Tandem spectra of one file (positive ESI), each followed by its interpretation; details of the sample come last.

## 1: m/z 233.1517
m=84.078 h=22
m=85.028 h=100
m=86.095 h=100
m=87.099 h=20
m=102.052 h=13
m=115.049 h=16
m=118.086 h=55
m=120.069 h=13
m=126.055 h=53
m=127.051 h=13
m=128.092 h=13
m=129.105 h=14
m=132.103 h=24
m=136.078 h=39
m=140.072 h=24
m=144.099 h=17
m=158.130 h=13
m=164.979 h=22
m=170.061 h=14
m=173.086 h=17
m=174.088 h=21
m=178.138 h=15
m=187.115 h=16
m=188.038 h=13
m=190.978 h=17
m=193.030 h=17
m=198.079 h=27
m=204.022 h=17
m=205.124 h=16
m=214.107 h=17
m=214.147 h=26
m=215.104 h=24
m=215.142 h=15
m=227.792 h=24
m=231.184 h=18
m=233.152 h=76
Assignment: The ion is C10H21N2O4+. This scan alone may not settle the call. Elutes at 42 s.

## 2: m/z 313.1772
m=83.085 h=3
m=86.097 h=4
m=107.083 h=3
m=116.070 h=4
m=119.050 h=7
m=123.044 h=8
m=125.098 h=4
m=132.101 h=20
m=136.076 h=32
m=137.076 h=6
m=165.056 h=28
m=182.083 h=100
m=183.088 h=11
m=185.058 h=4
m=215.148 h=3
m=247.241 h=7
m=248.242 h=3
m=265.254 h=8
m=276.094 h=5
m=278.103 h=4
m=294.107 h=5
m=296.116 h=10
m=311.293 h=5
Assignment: Tentative formulas, best first: C15H25N2O5+ (score 0.20, explains 61%). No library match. Elutes at 36 s.

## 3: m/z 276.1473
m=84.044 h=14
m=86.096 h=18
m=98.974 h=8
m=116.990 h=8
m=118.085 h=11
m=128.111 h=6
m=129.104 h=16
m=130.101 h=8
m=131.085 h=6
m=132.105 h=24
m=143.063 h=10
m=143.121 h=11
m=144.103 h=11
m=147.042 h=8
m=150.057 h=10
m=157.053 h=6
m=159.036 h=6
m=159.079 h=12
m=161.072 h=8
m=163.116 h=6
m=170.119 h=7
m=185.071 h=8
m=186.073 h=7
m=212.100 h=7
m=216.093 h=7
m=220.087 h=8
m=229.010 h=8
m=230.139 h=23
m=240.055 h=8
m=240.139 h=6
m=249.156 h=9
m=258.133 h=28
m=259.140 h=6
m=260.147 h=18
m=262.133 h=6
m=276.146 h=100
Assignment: Tentative composition C12H22NO6+. This scan alone may not settle the call. Elutes at 43 s.

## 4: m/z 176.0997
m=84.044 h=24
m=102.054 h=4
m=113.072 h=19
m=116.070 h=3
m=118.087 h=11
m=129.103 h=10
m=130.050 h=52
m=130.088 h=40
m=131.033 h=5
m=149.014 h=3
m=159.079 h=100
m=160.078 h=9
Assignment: No formula scored well. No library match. Elutes at 21 s.

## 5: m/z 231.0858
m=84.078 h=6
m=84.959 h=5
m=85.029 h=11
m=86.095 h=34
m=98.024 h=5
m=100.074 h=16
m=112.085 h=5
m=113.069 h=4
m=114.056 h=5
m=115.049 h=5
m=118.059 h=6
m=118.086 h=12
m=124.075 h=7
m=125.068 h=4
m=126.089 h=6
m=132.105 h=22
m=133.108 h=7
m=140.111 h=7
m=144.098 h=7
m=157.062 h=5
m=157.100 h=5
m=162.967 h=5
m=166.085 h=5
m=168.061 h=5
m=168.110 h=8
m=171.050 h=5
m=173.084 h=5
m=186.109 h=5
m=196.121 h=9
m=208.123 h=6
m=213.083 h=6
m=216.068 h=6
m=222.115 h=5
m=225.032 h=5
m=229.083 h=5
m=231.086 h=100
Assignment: Mass differences fit C6H10O4 to 85.029. Low-mass fragments fit 115.049 C4H7N2O2+. No formula scored well. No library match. Elutes at 25 s.

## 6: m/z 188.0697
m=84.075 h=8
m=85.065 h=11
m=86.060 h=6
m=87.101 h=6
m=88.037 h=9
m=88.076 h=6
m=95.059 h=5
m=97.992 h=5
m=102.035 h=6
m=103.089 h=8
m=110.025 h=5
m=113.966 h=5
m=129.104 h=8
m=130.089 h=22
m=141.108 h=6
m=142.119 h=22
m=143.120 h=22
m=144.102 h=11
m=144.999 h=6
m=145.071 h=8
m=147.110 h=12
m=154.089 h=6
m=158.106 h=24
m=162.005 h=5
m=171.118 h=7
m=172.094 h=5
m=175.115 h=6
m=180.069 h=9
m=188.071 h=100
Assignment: The ion is C9H11NNaO2+. This ion alone may not settle the call. Elutes at 43 s.

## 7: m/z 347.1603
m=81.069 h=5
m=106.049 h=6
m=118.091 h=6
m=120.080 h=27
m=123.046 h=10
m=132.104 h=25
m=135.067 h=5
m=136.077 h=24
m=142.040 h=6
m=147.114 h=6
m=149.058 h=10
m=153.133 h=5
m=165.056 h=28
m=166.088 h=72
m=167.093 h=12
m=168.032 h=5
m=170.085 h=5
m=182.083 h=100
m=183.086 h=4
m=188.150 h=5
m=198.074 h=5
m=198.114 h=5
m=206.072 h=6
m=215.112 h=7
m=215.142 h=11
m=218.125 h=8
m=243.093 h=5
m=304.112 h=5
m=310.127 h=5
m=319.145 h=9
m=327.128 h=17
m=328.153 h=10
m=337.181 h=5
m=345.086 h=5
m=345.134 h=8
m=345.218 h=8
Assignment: Tentative composition C18H23N2O5+. This scan alone may not settle the call. Estimated probability 0.68. Elutes at 35 s.
Assigned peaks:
81.069 C6H9+
106.049 C3H8NO3+
120.080 C8H10N+
123.046 C7H7O2+
132.104 C6H14NO2+
135.067 C5H11O4+
136.077 C8H10NO+
147.114 C6H15N2O2+
165.056 C9H9O3+
166.088 C9H12NO2+
182.083 C9H12NO3+
198.114 C10H16NO3+
243.093 C17H11N2+

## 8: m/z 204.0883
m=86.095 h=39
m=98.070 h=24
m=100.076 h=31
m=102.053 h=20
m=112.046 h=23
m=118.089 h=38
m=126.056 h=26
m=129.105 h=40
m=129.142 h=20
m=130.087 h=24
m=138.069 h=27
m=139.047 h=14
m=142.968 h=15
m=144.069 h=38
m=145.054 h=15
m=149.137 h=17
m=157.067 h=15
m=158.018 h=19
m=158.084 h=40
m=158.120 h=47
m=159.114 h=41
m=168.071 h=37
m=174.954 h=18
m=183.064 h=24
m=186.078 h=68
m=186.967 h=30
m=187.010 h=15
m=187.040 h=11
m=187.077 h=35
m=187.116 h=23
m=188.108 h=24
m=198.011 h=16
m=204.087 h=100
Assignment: C8H14NO5+; most likely C8H13NO5 as [M+H]+. No structure assigned. Elutes at 31 s.

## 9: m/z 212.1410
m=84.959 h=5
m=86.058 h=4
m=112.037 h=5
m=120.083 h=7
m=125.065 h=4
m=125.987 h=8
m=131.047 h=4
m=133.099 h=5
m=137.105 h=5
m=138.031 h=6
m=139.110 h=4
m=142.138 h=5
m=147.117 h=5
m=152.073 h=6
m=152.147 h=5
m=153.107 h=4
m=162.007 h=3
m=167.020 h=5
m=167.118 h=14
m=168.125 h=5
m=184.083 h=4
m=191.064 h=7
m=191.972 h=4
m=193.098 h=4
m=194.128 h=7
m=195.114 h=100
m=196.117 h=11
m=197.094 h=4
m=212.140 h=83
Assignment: The ion is C10H18N3O2+. This scan alone may not settle the call. Estimated probability 0.97. Elutes at 42 s.
Assigned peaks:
120.083 C8H10N+ loss of C2H8N2O2
133.099 C5H13N2O2+ loss of C5H5N
152.073 C8H10NO2+ loss of C2H8N2
167.118 C9H15N2O+ loss of CH3NO
194.128 C10H16N3O+ loss of H2O
195.114 C10H15N2O2+ loss of NH3
212.140 precursor
Ranked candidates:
O=C1C2CCCN2C(=O)C2CCCN12 as [M+NH4]+, p=0.15
NCCCC1NC(=O)C2CCCN2C1=O as [M+H]+, p=0.04
other, p=0.81

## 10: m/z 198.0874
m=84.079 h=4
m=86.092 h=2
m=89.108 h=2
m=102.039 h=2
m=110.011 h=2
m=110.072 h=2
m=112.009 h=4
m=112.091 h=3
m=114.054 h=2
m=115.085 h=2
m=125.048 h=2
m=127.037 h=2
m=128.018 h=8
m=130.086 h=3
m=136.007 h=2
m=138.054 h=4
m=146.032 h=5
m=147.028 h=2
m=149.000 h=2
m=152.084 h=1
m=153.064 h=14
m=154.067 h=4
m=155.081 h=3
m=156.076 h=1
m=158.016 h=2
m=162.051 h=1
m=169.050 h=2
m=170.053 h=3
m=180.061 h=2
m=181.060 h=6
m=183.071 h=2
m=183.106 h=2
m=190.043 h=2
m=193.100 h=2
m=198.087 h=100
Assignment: The ion is C6H13N3NaO3+. This scan alone may not settle the call. Estimated probability 0.95. Elutes at 16 s.
Assigned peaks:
89.108 C4H13N2+
110.072 C5H8N3+ loss of CH5NaO3
127.037 C4H8NaO3+ loss of C2H5N3
130.086 C6H12NO2+ loss of HN2NaO
138.054 C5H9NNaO2+ loss of CH4N2O
153.064 C5H10N2NaO2+ loss of CH3NO
155.081 C5H12N2NaO2+ loss of HNCO
156.076 C4H11N3NaO2+ loss of C2H2O
170.053 C4H9N3NaO3+ loss of C2H4
181.060 C6H10N2NaO3+ loss of NH3
198.087 precursor
Ranked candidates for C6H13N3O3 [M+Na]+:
Citrulline, NC(=O)NCCCC(N)C(=O)O, p=0.23
other, p=0.77

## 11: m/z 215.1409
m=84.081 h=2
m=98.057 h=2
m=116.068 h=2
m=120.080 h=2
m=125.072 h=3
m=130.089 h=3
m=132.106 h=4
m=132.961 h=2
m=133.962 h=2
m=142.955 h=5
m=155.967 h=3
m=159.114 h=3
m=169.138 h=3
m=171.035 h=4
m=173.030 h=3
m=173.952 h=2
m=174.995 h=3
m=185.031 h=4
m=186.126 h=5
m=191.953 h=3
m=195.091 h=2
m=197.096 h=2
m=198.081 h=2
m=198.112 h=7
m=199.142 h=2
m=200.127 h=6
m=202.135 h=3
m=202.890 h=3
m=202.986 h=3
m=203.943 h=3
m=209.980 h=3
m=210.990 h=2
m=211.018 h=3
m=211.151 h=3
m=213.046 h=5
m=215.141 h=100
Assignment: Tentative composition C10H19N2O3+. This scan alone may not settle the call. Elutes at 43 s.

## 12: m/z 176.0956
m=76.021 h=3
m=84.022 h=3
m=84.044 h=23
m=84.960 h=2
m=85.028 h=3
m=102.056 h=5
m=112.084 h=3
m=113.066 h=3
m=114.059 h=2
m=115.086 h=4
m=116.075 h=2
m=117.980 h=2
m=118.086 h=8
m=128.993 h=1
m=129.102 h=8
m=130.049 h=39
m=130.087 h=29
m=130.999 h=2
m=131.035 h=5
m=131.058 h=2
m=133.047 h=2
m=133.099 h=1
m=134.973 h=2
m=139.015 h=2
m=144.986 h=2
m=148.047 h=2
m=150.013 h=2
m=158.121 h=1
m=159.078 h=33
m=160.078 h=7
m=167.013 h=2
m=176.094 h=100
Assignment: Low-mass fragments fit 115.086 C5H11N2O+. No formula scored well. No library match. Elutes at 23 s.

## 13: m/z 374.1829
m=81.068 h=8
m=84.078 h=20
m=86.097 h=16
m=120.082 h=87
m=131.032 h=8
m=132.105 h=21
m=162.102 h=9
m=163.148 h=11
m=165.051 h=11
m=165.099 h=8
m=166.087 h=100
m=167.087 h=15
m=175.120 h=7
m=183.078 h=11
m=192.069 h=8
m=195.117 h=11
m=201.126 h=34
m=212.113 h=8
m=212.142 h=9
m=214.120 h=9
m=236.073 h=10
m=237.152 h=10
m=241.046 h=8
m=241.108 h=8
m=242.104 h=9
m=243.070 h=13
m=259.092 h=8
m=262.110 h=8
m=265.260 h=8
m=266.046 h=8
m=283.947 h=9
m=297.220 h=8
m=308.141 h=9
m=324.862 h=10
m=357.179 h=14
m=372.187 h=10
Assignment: Low-mass fragments fit 86.097 C5H12N+. No formula scored well. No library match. Elutes at 37 s.

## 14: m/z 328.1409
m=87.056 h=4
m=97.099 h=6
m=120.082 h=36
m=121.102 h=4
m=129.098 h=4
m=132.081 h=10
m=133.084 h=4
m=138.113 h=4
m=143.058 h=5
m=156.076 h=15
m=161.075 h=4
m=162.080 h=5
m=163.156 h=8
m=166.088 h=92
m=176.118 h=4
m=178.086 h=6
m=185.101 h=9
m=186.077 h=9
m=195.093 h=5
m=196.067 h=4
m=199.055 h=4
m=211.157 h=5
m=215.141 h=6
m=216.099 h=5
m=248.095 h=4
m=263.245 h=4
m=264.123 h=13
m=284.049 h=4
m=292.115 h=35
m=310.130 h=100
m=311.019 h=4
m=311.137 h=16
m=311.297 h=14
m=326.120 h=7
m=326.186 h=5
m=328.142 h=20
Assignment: C15H22NO7+; most likely C15H21NO7 as [M+H]+. No structure assigned. Estimated probability 0.83. Elutes at 40 s.
Assigned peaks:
120.082 C8H10N+
121.102 C9H13+
132.081 C9H10N+
166.088 C9H12NO2+
178.086 C10H12NO2+
186.077 C8H12NO4+
264.123 C14H18NO4+ loss of CH2O2 + H2O
310.130 C15H20NO6+ loss of H2O
328.142 precursor

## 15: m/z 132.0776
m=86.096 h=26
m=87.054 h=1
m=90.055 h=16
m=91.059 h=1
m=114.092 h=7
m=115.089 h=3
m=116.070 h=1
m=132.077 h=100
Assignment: The ion is C4H10N3O2+. Elutes at 16 s.

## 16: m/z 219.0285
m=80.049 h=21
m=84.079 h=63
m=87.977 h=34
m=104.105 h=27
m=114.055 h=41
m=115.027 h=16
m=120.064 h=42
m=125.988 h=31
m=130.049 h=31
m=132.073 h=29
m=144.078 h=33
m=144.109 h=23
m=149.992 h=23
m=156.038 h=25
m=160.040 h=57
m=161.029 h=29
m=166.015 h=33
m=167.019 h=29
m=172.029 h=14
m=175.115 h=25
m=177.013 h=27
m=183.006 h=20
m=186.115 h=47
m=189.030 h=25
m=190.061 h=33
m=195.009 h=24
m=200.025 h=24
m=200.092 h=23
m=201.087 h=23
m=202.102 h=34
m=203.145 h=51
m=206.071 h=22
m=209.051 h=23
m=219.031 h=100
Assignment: Mass differences fit 2 H2O to 183.006. No formula scored well. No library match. Elutes at 16 s.

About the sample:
Species: Mus musculus
Mass spectrometer: maXis
Preparation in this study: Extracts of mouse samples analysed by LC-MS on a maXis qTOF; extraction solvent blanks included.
This injection: genotype: Rag1 knockout; model: MUP-uPA
Project: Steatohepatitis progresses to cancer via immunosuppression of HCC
Keywords: HCC, NAFLD, NASH
MassIVE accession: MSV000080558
